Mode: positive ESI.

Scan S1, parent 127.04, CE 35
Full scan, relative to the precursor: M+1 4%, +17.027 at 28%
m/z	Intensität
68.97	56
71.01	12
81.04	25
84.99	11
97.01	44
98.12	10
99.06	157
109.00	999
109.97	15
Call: Best ion formula, uncertain: C6H7O3+. The call may need more than this one scan. Eluted at 1.6 min.

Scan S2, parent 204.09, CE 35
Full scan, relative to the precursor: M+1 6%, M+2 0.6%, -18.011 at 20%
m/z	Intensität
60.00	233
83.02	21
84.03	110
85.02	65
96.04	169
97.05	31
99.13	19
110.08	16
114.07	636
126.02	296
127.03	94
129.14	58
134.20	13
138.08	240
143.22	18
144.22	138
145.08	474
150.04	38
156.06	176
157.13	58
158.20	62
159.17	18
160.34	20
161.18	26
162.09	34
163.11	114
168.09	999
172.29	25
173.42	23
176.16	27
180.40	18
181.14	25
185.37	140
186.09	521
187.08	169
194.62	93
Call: Best ion formula, uncertain: C8H14NO5+. The call may need more than this one scan. Eluted at 1.6 min.

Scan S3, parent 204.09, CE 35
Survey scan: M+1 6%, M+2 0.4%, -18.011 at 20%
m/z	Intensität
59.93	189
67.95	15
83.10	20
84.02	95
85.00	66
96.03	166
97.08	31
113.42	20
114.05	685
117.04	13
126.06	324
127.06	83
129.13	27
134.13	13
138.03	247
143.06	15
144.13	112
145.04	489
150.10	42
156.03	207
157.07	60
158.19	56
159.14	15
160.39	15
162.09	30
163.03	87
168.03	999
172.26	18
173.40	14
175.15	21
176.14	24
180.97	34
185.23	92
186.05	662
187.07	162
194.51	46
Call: Best ion formula, uncertain: C8H14NO5+. The call may need more than this one scan. Eluted at 1.6 min.
